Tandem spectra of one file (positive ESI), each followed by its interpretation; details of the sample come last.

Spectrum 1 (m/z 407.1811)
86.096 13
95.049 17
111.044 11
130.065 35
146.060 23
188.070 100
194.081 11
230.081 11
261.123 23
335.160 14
C20H27N2O7+; most likely C20H26N2O7 as [M+H]+. No structure assigned. RT = 60 s.
Peak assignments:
  m/z 86.096 C5H12N+
  m/z 95.049 C6H7O+
  m/z 111.044 C6H7O2+
  m/z 130.065 C9H8N+
  m/z 146.060 C9H8NO+
  m/z 188.070 C11H10NO2+
  m/z 194.081 C10H12NO3+
  m/z 230.081 C13H12NO3+
  m/z 261.123 C14H17N2O3+
  m/z 335.160 C17H23N2O5+

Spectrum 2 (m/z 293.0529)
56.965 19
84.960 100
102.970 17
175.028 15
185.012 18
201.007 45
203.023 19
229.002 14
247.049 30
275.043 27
Likely calcium adduct ion: CaC9H17O8+. RT = 58 s

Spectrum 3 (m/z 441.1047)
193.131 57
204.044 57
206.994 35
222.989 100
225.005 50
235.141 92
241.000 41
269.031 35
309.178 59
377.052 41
Not annotated. RT = 56 s

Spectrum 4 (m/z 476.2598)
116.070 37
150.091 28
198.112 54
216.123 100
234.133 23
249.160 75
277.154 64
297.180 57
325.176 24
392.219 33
C21H38N3O9+; most likely C21H37N3O9 as [M+H]+. No structure assigned. RT = 56 s.
Structure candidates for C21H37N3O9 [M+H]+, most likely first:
  0.11 CC(C)C(NCC(=O)C(O)C(O)C(O)CO)C(=O)NC(C(=O)N1CCCC1C(=O)O)C(C)C (in silico)
  0.89 not listed
Peak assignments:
  m/z 116.070 C5H10NO2+
  m/z 150.091 C9H12NO+
  m/z 198.112 C10H16NO3+
  m/z 216.123 C10H18NO4+
  m/z 234.133 C10H20NO5+
  m/z 249.160 C14H21N2O2+
  m/z 297.180 C15H25N2O4+
  m/z 325.176 C16H25N2O5+
  m/z 392.219 C20H30N3O5+

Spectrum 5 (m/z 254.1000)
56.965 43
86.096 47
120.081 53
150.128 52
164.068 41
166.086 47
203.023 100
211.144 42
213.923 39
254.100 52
Ion formula C10H17NNaO5+; adduct and structure open. Another ion of the same compound would help confirm this. RT = 56 s

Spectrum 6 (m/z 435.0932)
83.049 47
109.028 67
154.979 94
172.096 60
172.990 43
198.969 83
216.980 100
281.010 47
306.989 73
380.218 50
Fragments with one fitting formula: 172.096 C8H14NO3+, 109.028 C6H5O2+, 83.049 C5H7O+. RT = 57 s

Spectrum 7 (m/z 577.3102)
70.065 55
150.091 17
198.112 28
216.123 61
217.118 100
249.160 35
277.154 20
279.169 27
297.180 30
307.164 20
Fragments with one fitting formula: 150.091 C9H12NO+, 70.065 C4H8N+. Possible markers: 70.065 (proline immonium). RT = 57 s

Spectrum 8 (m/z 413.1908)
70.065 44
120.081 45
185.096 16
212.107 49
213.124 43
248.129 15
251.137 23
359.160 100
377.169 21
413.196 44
Precursor loses 2 H2O to 377.169, 3 H2O to 359.160. Fragments with one fitting formula: 120.081 C8H10N+, 70.065 C4H8N+. Possible markers: 120.081 (phenylalanine immonium), 70.065 (proline immonium). Candidate ion formulas, none certain: C19H29N2O8+ (86% of fragment height). RT = 56 s

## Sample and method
Species: Homo sapiens
Mass spectrometer: Q Exactive
Study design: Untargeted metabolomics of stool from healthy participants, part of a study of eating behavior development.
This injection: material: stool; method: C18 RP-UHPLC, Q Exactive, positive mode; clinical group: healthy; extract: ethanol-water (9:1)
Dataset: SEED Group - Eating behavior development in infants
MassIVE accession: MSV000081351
